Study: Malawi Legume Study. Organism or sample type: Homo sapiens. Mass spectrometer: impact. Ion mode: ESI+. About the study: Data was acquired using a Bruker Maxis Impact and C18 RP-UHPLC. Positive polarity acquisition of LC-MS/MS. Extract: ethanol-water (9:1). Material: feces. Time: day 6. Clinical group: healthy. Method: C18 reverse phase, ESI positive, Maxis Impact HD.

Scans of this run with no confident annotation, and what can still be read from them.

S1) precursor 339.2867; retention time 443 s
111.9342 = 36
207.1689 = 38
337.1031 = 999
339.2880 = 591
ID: Tentative composition C19H40NaO3+. This ion alone may not settle the call. Some main peaks are unassigned, so the spectrum may be mixed.

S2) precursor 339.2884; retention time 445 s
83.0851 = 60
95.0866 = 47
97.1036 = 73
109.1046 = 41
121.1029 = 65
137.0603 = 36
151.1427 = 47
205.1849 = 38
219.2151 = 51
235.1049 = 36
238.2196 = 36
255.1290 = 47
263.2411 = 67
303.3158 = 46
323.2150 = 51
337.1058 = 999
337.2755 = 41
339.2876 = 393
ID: Tentative composition C21H39O3+. A better scan would help confirm this. Some main peaks are unassigned, so the spectrum may be mixed.

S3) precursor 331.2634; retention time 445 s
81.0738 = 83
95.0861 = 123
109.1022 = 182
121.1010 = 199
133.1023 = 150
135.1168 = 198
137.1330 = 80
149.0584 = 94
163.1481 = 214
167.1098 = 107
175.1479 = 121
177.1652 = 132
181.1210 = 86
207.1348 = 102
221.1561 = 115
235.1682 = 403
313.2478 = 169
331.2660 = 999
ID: Composition C22H35O2+; not identified further.

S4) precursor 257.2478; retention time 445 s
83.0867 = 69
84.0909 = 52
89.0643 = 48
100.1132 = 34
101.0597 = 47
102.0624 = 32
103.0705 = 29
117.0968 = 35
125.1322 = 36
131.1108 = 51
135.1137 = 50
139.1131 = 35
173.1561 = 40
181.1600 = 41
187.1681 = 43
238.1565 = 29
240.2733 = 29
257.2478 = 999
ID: Composition C16H33O2+; not identified further.

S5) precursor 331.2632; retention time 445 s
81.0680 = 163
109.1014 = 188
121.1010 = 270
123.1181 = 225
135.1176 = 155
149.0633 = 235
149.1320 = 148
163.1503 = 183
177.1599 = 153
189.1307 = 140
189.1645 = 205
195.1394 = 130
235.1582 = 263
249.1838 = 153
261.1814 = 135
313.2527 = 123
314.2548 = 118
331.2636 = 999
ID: Composition C22H35O2+; not identified further.

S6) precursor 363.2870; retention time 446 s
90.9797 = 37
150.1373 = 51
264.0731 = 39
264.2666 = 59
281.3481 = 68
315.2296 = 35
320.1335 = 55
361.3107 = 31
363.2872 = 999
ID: Tentative composition C21H40NaO3+. This ion alone may not settle the call.

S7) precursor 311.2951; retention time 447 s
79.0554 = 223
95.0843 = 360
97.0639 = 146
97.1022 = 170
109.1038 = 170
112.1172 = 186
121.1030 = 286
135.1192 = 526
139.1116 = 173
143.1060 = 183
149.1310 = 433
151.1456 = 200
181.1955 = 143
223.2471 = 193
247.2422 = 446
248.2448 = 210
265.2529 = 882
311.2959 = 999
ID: C20H39O2+; most likely C20H38O2 as [M+H]+. No structure assigned.

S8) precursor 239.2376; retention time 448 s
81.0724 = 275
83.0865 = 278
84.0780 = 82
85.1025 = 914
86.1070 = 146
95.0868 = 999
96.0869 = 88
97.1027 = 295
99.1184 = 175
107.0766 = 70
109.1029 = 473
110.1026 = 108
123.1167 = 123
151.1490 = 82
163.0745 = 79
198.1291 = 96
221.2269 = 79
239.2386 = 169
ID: Composition C16H31O+; not identified further. A better scan would help confirm this.

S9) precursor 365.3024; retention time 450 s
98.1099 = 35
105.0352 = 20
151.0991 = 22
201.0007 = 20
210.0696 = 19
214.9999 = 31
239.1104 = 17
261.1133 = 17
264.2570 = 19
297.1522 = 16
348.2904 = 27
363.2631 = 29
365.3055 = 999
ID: Tentative composition C21H42NaO3+. A better scan would help confirm this.

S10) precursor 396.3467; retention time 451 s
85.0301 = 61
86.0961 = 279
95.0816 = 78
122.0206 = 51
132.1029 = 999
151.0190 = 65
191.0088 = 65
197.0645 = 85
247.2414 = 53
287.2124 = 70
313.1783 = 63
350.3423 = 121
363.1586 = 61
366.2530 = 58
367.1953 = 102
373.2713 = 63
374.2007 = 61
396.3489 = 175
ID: A weak lead: FA 18:1 amide of leucine, C24H45NO3, [M+H]+. Confidence 0.58.
Peak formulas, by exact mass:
- 396.3489: C24H46NO3+ precursor
- 350.3423: C23H44NO+ loss of CH2O2
- 132.1029: C6H14NO2+
- 86.0961: C5H12N+

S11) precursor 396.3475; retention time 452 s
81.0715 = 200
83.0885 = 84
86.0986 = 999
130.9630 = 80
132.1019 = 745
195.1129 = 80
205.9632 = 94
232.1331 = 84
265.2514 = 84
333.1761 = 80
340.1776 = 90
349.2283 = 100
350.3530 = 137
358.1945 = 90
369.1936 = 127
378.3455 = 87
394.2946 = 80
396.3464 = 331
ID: Composition C24H46NO3+; not identified further. Some main peaks are unassigned, so the spectrum may be mixed.

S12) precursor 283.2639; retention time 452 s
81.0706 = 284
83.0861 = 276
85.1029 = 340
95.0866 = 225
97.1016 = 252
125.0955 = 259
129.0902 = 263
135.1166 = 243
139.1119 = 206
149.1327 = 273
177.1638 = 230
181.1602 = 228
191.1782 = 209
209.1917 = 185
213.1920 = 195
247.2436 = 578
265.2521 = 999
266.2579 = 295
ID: Composition C18H35O2+; not identified further. A better scan would help confirm this.

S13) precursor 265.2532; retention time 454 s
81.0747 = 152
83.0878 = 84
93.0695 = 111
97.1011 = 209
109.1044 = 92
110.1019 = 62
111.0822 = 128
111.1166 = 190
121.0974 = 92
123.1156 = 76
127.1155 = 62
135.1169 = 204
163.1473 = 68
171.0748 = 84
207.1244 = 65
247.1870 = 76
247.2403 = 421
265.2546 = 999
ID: Composition C18H33O+; not identified further.

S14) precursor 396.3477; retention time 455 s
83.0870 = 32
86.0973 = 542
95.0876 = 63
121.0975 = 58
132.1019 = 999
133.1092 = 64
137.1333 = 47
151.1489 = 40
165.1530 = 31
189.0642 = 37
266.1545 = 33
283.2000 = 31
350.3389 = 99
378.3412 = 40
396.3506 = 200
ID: Likely the lipid FA 18:1 amide of leucine (C24H45NO3, [M+H]+). A better scan would help confirm this. Confidence 0.71.
Peak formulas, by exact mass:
- 396.3506: C24H46NO3+ precursor
- 137.1333: C10H17+
- 132.1019: C6H14NO2+
- 86.0973: C5H12N+

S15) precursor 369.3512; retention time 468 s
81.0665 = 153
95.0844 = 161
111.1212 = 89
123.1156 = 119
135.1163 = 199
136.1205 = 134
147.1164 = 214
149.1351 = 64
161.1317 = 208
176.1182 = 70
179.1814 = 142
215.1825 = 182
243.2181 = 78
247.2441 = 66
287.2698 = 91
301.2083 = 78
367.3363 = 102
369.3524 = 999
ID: Tentative composition C27H45+.
